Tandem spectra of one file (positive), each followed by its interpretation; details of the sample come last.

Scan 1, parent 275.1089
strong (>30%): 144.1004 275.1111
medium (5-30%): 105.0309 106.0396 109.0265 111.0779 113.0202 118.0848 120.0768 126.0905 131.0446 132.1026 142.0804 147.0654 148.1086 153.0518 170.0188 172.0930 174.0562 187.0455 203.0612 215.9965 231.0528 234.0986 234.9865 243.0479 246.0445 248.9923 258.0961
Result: By mass alone: 132.1026 C6H14NO2+, 118.0848 C5H12NO2+. No formula scored well. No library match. Elutes at 1.3 min.

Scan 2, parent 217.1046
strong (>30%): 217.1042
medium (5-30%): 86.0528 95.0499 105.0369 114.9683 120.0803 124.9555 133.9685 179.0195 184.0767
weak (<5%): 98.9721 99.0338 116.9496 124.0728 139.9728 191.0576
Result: By mass alone: 120.0803 C8H10N+. Possible markers: 120.0803 (phenylalanine immonium). No formula scored well. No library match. Elutes at 1.2 min.

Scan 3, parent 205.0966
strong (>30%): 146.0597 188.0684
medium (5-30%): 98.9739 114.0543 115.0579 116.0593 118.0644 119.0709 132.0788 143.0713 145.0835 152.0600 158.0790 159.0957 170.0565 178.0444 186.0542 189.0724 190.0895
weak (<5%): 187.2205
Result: Losses from the precursor: NH3 to 188.0684. Ion formula C11H13N2O2+; adduct and structure open. This scan alone may not settle the call. Elutes at 1.3 min.

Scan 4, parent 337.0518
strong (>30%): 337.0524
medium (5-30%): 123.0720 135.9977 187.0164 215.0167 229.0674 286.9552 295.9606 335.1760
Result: Tentative composition C16H15Cl2N2O2+. This scan alone may not settle the call. Elutes at 1.0 min.

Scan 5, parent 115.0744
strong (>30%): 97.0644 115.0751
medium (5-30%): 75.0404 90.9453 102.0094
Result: Losses from the precursor: H2O to 97.0644. Tentative composition C6H11O2+. Elutes at 1.1 min.
Ranked candidates for C6H10O2 [M+H]+: Gamma-Caprolactone, CCC1CCC(=O)O1 (11%); other (89%)

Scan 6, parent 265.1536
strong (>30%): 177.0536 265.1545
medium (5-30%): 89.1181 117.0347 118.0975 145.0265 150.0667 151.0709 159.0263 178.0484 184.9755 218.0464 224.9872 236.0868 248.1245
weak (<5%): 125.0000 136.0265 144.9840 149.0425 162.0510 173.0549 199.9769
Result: Peaks explained: 178.0484 C9H8NO3+, 177.0536 C10H9O3+. [M+H]+ of C14H20N2O3, probably Feruloylputrescine, COc1cc(C=CC(=O)NCCCCN)ccc1O. Elutes at 1.2 min.
Ranked candidates for C14H20N2O3 [M+H]+: Feruloylputrescine, COc1cc(C=CC(=O)NCCCCN)ccc1O (77%); COc1ccc(C=CC(=O)NCCCCN)cc1O (5%); other (18%)

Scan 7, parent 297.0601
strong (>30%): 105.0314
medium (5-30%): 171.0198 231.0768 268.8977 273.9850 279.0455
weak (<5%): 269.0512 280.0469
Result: Tentative composition C13H13O8+. This scan alone may not settle the call. Much of the strong signal is not assigned to this ion. Elutes at 1.0 min.

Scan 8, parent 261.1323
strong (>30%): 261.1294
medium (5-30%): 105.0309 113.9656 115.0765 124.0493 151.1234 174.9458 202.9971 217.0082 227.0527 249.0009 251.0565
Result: Tentative composition C10H22NaO6+. This ion alone may not settle the call. Elutes at 1.3 min.

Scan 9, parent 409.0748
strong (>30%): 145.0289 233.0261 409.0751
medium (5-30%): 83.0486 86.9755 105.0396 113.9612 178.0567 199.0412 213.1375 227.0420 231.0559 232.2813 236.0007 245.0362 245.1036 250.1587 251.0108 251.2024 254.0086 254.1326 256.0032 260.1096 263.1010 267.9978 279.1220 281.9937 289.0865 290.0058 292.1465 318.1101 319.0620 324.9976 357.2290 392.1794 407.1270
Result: Ion formula C16H18NaO11+; adduct and structure open. This scan alone may not settle the call. Elutes at 1.3 min.

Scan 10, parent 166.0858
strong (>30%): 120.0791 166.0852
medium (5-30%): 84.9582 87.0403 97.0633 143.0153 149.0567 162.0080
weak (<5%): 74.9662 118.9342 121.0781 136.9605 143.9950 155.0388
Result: Losses from the precursor: CH2O2 to 120.0791. [M+H]+ of C9H11NO2, probably Phenylalanine, NC(Cc1ccccc1)C(=O)O. This scan alone may not settle the call. Elutes at 0.8 min.
Ranked candidates for C9H11NO2 [M+H]+: Phenylalanine, NC(Cc1ccccc1)C(=O)O (75%); other (25%)

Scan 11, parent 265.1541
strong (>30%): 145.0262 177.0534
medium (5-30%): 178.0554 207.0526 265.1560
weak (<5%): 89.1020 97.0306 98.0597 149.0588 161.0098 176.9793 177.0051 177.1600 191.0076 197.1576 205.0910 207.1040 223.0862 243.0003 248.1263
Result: Tentatively Feruloylputrescine, COc1cc(C=CC(=O)NCCCCN)ccc1O or a related isomer (C14H20N2O3, [M+H]+). This scan alone may not settle the call. Elutes at 1.3 min.
Ranked candidates for C14H20N2O3 [M+H]+: Feruloylputrescine, COc1cc(C=CC(=O)NCCCCN)ccc1O (39%); COc1ccc(C=CC(=O)NCCCCN)cc1O (22%); other (39%)

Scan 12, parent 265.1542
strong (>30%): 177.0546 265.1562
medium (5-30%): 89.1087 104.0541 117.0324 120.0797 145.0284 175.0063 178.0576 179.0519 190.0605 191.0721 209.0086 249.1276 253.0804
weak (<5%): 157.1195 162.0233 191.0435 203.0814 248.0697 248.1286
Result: [M+H]+ of C14H20N2O3, probably Feruloylputrescine, COc1cc(C=CC(=O)NCCCCN)ccc1O. Likely class: Cinnamic acids and derivatives. This scan alone may not settle the call. Elutes at 1.3 min.
Ranked candidates for C14H20N2O3 [M+H]+: Feruloylputrescine, COc1cc(C=CC(=O)NCCCCN)ccc1O (74%); other (26%)

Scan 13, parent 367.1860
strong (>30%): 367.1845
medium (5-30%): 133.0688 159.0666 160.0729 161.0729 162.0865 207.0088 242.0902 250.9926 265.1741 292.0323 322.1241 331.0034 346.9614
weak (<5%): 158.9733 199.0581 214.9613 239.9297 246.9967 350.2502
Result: Ion formula C18H27N2O6+; adduct and structure open. This scan alone may not settle the call. Elutes at 0.8 min.

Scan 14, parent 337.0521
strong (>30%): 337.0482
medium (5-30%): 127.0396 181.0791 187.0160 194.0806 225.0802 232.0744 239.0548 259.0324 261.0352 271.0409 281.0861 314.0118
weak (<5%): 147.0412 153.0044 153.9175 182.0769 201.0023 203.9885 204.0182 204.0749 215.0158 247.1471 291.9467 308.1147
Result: Tentative composition C16H15Cl2N2O2+. This scan alone may not settle the call. Elutes at 1.2 min.

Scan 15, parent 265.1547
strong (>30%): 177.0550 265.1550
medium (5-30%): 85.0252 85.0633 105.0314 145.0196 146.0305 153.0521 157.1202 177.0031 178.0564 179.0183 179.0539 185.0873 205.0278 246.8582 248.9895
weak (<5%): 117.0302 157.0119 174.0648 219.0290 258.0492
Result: Assigned ions: 177.0550 C10H9O3+, 85.0633 C5H9O+. Likely formula C14H20N2O3 ([M+H]+, ion C14H21N2O3+). Elutes at 1.2 min.
Ranked candidates for C14H20N2O3 [M+H]+: Feruloylputrescine, COc1cc(C=CC(=O)NCCCCN)ccc1O (13%); other (87%)

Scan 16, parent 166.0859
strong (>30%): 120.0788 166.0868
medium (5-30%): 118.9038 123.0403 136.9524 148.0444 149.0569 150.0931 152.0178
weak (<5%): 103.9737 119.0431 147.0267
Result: Ion formula C9H12NO2+; adduct and structure open. This scan alone may not settle the call. Elutes at 0.9 min.

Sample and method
Source: Citrus sinensis
Mass spectrometer: maXis 4G
Preparation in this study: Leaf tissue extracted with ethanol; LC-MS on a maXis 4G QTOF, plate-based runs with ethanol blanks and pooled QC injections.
Material: leaf
Strain: Valencia orange
Extract: ethanol
Project: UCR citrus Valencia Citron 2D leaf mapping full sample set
